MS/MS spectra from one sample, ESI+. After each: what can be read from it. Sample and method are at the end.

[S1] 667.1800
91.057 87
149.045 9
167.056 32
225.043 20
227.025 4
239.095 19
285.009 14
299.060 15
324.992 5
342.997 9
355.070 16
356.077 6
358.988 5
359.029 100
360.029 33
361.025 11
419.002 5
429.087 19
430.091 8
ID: Reads as siloxane background ion. Retention time: 31 s.

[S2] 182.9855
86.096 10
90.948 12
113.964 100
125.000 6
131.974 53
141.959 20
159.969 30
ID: Reads as inorganic or metal-containing ion. Retention time: 34 s.

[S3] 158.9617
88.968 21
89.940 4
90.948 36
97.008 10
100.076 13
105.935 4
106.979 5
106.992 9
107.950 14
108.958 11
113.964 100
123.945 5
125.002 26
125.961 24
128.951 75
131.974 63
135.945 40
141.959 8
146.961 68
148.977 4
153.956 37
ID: Reads as inorganic or metal-containing ion. Retention time: 35 s.

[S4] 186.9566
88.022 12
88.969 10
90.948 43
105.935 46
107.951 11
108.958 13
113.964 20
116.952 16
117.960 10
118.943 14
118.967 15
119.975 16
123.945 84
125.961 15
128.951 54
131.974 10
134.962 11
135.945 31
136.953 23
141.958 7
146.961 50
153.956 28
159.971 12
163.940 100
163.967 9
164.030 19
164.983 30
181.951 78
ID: Reads as inorganic or metal-containing ion. Retention time: 35 s.

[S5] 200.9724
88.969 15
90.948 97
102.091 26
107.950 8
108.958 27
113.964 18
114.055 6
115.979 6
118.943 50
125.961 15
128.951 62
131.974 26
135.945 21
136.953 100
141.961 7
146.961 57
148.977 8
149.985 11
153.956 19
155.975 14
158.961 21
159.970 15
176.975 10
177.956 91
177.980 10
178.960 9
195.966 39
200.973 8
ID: Reads as inorganic or metal-containing ion. Retention time: 35 s.

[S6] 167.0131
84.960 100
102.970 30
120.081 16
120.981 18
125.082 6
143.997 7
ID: Probably not a sample metabolite as such: calcium adduct ion, CaC5H7N2O2+. Retention time: 36 s.

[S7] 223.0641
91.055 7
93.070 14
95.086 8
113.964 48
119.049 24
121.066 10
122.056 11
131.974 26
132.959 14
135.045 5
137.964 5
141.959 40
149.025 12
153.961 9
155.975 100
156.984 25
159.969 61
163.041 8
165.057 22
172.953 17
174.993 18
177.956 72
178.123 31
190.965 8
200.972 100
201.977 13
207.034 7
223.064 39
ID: Reads as inorganic or metal-containing ion. A better scan would help confirm this. Retention time: 37 s.

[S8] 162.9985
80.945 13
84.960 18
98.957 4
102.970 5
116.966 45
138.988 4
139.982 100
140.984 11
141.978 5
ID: Reads as inorganic or metal-containing ion. Retention time: 37 s.

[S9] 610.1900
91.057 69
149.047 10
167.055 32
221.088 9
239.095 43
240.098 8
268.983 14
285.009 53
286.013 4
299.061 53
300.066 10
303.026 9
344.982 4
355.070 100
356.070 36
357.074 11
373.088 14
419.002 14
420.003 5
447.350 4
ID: Reads as siloxane background ion. Retention time: 37 s.

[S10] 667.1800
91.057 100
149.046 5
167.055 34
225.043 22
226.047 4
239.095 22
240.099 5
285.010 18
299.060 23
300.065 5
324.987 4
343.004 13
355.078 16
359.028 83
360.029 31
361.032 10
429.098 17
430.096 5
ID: Reads as siloxane background ion. Retention time: 38 s.

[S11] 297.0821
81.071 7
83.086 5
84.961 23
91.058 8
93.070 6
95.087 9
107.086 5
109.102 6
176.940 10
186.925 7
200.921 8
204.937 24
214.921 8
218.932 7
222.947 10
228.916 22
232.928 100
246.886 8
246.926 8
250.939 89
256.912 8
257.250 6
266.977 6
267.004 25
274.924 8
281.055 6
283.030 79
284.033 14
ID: Probably not a sample metabolite as such: iron adduct ion, FeC10H25O4S+. Retention time: 38 s.

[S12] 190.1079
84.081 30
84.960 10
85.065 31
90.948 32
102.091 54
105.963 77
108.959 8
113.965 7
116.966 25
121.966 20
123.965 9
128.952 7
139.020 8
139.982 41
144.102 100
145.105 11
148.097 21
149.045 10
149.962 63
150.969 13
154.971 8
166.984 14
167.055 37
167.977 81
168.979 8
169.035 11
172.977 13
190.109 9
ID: Ion formula C8H16NO4+; adduct and structure open. Much of the strong signal is not assigned to this ion. Retention time: 38 s.

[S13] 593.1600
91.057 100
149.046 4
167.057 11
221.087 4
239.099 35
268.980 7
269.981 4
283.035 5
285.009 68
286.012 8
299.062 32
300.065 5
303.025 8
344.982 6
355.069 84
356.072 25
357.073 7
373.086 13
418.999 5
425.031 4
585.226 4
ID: Reads as siloxane background ion. Retention time: 38 s.

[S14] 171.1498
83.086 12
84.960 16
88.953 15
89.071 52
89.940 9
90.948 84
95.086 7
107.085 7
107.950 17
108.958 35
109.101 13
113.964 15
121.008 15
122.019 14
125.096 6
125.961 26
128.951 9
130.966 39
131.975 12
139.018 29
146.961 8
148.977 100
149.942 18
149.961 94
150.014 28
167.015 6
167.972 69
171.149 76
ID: Tentative composition C9H19N2O+. Much of the strong signal is not assigned to this ion. Retention time: 38 s.

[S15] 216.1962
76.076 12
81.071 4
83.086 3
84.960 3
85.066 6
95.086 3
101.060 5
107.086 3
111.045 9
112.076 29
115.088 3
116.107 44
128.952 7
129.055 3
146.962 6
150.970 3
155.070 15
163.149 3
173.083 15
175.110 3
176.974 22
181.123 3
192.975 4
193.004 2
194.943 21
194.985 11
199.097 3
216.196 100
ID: Ion C12H26NO2+, likely [M+H]+ of C12H25NO2; structure open. Retention time: 38 s.

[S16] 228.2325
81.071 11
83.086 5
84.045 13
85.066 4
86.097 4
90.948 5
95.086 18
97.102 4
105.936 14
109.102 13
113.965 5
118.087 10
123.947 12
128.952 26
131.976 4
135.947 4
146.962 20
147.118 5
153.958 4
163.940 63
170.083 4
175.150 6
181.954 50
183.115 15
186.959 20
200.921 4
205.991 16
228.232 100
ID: Tentative composition C14H30NO+. The call may need more than this one scan. Much of the strong signal is not assigned to this ion. Retention time: 39 s.

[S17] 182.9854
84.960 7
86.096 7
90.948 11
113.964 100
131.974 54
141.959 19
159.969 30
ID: Reads as inorganic or metal-containing ion. Retention time: 40 s.

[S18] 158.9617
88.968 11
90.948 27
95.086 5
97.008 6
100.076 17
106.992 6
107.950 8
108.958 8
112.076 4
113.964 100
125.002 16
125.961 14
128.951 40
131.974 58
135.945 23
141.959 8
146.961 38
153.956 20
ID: Reads as inorganic or metal-containing ion. Retention time: 41 s.

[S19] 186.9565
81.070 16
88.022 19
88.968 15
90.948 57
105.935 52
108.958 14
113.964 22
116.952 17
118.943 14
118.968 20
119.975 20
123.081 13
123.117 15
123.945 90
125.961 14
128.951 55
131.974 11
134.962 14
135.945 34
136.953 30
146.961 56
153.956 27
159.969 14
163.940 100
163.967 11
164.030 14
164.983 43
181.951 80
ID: Reads as inorganic or metal-containing ion. Retention time: 41 s.

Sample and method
Listed for the study as a whole: Homo sapiens, Propionibacterium acnes
Mass spectrometer: Q Exactive
Preparation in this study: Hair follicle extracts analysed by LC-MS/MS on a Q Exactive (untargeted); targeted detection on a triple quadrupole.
Study design: Hair follicle extracts were analysed to detect propimycin, a cyclic peptide potentially produced by Propionibacterium acnes in skin pores. Untargeted LC-MS was combined with targeted analysis. Samples include patient follicle extracts, colony samples, blanks and standards.
Title: hair follicles propimycin detection
Keywords: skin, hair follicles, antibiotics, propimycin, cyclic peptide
